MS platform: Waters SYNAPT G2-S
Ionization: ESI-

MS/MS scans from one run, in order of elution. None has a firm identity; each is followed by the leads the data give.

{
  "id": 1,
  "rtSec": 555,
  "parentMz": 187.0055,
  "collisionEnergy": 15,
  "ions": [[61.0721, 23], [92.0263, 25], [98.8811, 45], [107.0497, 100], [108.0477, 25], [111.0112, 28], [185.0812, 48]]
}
Best ion formula, uncertain: C7H7O4S-. A better scan would help confirm this. The spectrum may be mixed.

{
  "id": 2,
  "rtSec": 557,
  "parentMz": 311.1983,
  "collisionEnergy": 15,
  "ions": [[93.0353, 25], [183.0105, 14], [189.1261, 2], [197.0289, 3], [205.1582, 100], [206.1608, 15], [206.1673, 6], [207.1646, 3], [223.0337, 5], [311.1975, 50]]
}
Formula candidates: C16H27N2O4- (score 0.21, explains 51%). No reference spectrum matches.

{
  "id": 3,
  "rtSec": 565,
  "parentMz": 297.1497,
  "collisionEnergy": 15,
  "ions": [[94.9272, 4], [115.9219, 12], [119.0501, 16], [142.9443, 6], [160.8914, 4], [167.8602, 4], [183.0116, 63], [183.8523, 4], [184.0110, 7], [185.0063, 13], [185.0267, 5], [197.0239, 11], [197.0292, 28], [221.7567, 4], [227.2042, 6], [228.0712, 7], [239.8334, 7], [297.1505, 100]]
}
Best ion formula, uncertain: C19H21O3-. A better scan would help confirm this.

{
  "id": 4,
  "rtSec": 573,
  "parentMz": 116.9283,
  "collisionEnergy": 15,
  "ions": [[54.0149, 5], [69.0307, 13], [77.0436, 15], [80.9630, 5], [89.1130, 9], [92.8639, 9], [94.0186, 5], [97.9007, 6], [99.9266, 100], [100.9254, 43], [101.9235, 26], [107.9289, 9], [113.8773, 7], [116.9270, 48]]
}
Reads as inorganic or metal-containing ion. A better scan would help confirm this.

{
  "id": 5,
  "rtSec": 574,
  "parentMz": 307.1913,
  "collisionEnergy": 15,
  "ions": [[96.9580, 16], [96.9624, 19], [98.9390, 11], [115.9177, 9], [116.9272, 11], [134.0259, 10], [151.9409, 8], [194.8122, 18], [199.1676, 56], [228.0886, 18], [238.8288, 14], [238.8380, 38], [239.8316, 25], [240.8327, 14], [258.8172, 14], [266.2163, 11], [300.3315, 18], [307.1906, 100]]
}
Best ion formula, uncertain: C18H27O4-. Much of the strong signal is not assigned to this ion. The spectrum may be mixed.

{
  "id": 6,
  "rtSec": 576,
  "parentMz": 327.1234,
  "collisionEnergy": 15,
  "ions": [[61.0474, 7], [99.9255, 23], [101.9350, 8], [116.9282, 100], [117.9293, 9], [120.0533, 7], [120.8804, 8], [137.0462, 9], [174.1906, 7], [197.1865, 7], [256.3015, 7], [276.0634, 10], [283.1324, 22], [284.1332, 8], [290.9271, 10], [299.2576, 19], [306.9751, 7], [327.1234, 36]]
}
Best ion formula, uncertain: C19H19O5-. Much of the strong signal is not assigned to this ion.

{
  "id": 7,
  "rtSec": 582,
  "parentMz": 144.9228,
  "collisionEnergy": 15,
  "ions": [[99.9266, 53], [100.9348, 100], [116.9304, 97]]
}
Reads as inorganic or metal-containing ion. A better scan would help confirm this.

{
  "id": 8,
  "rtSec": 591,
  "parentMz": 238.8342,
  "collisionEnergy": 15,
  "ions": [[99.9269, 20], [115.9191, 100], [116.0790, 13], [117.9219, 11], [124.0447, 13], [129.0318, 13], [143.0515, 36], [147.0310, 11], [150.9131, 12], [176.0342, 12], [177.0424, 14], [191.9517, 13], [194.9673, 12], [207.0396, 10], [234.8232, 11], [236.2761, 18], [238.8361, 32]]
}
Reads as inorganic or metal-containing ion. A better scan would help confirm this. The spectrum may be mixed.

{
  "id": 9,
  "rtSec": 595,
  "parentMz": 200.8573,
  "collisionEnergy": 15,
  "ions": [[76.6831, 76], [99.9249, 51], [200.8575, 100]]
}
Reads as inorganic or metal-containing ion. A better scan would help confirm this.

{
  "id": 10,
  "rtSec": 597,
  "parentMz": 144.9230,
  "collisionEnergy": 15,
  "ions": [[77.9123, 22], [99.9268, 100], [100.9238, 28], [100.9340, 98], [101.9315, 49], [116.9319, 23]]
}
Reads as inorganic or metal-containing ion. A better scan would help confirm this.

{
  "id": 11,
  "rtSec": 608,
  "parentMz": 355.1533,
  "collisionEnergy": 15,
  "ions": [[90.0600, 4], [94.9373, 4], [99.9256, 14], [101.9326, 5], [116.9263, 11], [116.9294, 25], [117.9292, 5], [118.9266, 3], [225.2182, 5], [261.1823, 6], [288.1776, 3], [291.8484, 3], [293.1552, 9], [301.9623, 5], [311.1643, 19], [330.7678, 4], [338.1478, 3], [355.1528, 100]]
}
Losses from the precursor: CO2 to 311.1643. No confident formula. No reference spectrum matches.

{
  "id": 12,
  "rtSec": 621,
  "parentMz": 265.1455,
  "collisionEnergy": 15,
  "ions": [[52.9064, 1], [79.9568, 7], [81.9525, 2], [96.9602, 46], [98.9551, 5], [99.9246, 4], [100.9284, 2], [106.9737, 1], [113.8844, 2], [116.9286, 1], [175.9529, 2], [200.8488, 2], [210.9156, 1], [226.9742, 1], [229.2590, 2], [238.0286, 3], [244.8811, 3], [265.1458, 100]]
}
Likely formula C12H26O4S ([M-H]-, ion C12H25O4S-). Class: Organic sulfuric acids and derivatives. A better scan would help confirm this.
Peaks:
  96.9602 HO4S-
  265.1458 C12H25O4S- (precursor)
Candidates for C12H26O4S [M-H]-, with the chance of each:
  Dodecyl sulfate, CCCCCCCCCCCCOS(=O)(=O)O, p=0.08
  2-ethyldecyl hydrogen sulfate, CCCCCCCCC(CC)COS(=O)(=O)O, p=0.05
  7-methylundecyl hydrogen sulfate, CCCCC(C)CCCCCCOS(=O)(=O)O, p=0.05
  2-methylundecyl hydrogen sulfate, CCCCCCCCCC(C)COS(=O)(=O)O, p=0.04
  other, p=0.78

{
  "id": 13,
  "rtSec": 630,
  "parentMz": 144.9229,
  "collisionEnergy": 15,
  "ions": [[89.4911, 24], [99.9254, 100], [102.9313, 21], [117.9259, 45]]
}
Reads as metal adduct ion. A better scan would help confirm this.

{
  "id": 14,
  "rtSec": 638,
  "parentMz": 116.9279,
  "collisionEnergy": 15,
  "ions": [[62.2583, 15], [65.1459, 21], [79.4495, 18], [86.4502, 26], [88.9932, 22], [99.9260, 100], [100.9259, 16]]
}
Reads as inorganic or metal-containing ion. A better scan would help confirm this.

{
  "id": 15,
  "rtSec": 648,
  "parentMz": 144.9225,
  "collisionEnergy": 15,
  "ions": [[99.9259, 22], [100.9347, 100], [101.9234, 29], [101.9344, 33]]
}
Reads as inorganic or metal-containing ion. A better scan would help confirm this.

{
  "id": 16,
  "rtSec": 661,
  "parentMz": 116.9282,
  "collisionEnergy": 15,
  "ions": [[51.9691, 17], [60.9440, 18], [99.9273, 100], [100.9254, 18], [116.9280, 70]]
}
Reads as inorganic or metal-containing ion. A better scan would help confirm this.

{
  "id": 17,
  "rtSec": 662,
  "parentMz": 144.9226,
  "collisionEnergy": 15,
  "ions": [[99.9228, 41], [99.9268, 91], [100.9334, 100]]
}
Reads as inorganic or metal-containing ion. A better scan would help confirm this.

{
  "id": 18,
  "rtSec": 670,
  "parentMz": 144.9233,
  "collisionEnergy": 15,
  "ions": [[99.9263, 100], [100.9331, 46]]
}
Reads as metal adduct ion. A better scan would help confirm this.

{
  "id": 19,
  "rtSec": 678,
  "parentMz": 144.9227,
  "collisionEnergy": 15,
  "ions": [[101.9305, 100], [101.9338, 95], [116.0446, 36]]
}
Reads as metal adduct ion. A better scan would help confirm this.

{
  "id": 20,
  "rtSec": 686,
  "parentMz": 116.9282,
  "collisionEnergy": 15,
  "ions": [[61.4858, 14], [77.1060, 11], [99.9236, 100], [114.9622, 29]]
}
Reads as inorganic or metal-containing ion. A better scan would help confirm this.

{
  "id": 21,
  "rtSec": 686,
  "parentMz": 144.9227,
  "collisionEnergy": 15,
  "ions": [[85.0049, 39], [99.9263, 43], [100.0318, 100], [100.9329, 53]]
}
Reads as inorganic or metal-containing ion. A better scan would help confirm this.

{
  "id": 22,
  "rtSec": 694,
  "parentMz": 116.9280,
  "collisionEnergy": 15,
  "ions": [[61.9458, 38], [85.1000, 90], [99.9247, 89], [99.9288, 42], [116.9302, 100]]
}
Reads as inorganic or metal-containing ion. A better scan would help confirm this.

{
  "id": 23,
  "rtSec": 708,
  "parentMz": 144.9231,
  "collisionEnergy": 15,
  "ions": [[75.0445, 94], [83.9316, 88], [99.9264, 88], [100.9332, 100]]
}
Reads as inorganic or metal-containing ion. A better scan would help confirm this.

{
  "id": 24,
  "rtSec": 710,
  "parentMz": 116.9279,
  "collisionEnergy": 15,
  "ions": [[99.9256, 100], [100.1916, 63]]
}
Reads as inorganic or metal-containing ion. A better scan would help confirm this.

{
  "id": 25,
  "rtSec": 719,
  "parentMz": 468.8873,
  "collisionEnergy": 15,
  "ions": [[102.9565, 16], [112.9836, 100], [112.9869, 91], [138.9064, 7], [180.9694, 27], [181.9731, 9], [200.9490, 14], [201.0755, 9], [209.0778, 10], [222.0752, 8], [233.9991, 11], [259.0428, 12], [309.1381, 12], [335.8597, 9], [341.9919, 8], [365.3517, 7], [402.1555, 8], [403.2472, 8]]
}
Reads as inorganic or metal-containing ion. A better scan would help confirm this.
